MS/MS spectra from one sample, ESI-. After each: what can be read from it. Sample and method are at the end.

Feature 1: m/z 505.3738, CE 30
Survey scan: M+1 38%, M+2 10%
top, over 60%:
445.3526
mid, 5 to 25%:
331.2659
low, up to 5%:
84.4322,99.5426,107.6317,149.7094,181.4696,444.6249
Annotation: The ion is C27H53O8-. A better scan would help confirm this. Observed at 12.1 min.
Assigned peaks: 445.3526: C25H49O6- loss of C2H4O2

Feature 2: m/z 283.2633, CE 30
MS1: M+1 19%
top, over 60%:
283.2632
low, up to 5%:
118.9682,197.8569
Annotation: The ion is C18H35O2-. A better scan would help confirm this. Observed at 11.9 min.

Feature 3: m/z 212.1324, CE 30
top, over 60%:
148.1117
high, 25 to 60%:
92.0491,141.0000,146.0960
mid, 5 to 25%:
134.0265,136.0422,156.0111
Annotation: Unassigned. The spectrum may be mixed. Observed at 12.0 min.

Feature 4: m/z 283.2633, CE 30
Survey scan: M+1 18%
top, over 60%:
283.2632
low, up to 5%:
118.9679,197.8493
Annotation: The ion is C18H35O2-. A better scan would help confirm this. Observed at 12.1 min.

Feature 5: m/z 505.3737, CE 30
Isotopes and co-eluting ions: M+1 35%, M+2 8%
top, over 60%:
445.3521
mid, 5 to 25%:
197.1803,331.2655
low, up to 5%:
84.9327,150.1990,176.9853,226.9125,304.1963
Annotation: The ion is C27H53O8-. A better scan would help confirm this. Observed at 11.8 min.
Assigned peaks: 445.3521: C25H49O6- loss of C2H4O2

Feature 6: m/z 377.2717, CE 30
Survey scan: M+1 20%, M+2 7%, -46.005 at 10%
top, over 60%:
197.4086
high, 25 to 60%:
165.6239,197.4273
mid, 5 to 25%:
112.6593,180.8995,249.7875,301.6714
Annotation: Ion formula probably C23H37O4-. Some main peaks are unassigned, so the spectrum may be mixed. Observed at 12.1 min.

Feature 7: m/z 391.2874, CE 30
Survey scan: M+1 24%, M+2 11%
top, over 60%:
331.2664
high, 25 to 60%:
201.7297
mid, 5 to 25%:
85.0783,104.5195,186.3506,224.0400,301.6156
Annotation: Ion formula probably C24H39O4-. Some main peaks are unassigned, so the spectrum may be mixed. Observed at 12.2 min.

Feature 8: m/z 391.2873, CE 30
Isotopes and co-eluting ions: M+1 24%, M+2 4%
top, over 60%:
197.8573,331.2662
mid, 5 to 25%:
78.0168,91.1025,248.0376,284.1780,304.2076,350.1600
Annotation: Ion formula probably C24H39O4-. A better scan would help confirm this. Some main peaks are unassigned, so the spectrum may be mixed. Observed at 11.8 min.

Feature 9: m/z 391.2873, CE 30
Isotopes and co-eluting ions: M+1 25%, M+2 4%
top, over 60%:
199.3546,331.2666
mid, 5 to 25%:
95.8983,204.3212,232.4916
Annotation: Ion formula probably C24H39O4-. A better scan would help confirm this. Some main peaks are unassigned, so the spectrum may be mixed. Observed at 11.8 min.

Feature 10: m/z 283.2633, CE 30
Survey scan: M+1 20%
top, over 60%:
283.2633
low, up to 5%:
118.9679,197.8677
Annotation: Ion formula probably C18H35O2-. Observed at 12.1 min.

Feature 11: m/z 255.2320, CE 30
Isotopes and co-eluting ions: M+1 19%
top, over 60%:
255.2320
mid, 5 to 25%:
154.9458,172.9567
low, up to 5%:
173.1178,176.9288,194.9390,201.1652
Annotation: Ion formula probably C16H31O2-. Observed at 11.9 min.

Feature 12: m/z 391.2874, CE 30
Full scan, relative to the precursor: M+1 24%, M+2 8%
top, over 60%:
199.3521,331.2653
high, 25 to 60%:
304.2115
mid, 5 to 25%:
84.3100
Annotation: Ion formula probably C24H39O4-. A better scan would help confirm this. Some main peaks are unassigned, so the spectrum may be mixed. Observed at 12.1 min.

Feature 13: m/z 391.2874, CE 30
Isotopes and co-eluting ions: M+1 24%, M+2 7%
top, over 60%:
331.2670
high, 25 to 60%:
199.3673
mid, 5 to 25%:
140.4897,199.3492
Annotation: Ion formula probably C24H39O4-. A better scan would help confirm this. Observed at 12.1 min.

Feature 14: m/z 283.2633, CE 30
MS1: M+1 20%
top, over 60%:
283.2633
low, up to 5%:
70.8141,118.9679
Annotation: The ion is C18H35O2-. A better scan would help confirm this. Observed at 12.2 min.

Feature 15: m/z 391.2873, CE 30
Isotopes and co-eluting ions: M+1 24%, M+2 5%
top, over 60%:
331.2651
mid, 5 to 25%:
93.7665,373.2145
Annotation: Ion formula probably C24H39O4-. A better scan would help confirm this. Observed at 11.8 min.

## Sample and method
Sample origin: Homo sapiens
Mass spectrometer: Thermo Q Exactive Plus Orbitrap
This injection: material: jejunum lumen supernatant; method: CSH, negative mode; time: time point 20; factor: Time point 20
Dataset: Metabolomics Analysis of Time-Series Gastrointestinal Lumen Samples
